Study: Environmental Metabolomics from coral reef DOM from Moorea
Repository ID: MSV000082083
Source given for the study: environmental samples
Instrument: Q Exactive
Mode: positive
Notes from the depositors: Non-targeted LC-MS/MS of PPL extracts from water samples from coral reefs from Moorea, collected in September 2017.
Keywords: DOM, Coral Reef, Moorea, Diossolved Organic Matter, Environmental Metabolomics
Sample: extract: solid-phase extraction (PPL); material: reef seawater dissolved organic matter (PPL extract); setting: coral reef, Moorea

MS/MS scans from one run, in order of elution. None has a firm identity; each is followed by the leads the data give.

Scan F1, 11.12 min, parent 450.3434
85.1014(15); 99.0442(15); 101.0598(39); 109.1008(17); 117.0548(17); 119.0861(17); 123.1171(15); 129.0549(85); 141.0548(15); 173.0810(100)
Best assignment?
Low-mass fragments fit 173.0810 C8H13O4+, 141.0548 C7H9O3+, 129.0549 C6H9O3+, 123.1171 C9H15+, 119.0861 C9H11+, 117.0548 C5H9O3+, 101.0598 C5H9O2+, 99.0442 C5H7O2+, 85.1014 C6H13+.

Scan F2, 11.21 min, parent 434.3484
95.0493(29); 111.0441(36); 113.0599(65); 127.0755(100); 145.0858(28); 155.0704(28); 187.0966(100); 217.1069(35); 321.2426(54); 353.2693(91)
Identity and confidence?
Low-mass fragments fit 155.0704 C8H11O3+, 145.0858 C7H13O3+, 127.0755 C7H11O2+, 113.0599 C6H9O2+, 111.0441 C6H7O2+, 95.0493 C6H7O+.

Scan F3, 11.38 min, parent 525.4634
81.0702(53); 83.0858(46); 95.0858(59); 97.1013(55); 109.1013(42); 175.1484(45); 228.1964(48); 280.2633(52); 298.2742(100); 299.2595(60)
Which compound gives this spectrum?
Low-mass fragments fit 109.1013 C8H13+, 97.1013 C7H13+, 95.0858 C7H11+, 83.0858 C6H11+, 81.0702 C6H9+.

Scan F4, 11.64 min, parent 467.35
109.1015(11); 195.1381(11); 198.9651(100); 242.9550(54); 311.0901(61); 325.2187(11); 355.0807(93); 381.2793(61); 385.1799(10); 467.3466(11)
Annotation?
Low-mass fragments fit 109.1015 C8H13+.

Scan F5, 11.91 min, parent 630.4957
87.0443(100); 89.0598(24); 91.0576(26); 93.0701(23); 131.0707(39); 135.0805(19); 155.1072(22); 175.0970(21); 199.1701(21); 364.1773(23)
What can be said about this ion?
Low-mass fragments fit 155.1072 C9H15O2+, 135.0805 C9H11O+, 131.0707 C6H11O3+, 93.0701 C7H9+, 89.0598 C4H9O2+, 87.0443 C4H7O2+. Commonly read as 89.0598 (polyethylene glycol unit), though other structures fit.

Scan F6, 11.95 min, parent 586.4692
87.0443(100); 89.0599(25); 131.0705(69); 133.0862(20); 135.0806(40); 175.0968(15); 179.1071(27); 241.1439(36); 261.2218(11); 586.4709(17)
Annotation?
Low-mass fragments fit 135.0806 C9H11O+, 133.0862 C6H13O3+, 131.0705 C6H11O3+, 89.0599 C4H9O2+, 87.0443 C4H7O2+. Commonly read as 133.0862 (polyethylene glycol unit), 89.0599 (polyethylene glycol unit), though other structures fit.

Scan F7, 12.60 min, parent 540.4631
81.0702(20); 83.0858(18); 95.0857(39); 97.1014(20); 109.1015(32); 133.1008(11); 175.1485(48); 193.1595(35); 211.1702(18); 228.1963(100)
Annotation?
Low-mass fragments fit 109.1015 C8H13+, 97.1014 C7H13+, 95.0857 C7H11+, 83.0858 C6H11+, 81.0702 C6H9+.

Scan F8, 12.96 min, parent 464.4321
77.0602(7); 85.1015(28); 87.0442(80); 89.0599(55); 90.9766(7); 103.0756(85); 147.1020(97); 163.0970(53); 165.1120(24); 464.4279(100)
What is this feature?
Low-mass fragments fit 163.0970 C7H15O4+, 147.1020 C7H15O3+, 103.0756 C5H11O2+, 89.0599 C4H9O2+, 87.0442 C4H7O2+, 85.1015 C6H13+, 77.0602 C3H9O2+. Commonly read as 89.0599 (polyethylene glycol unit), though other structures fit.
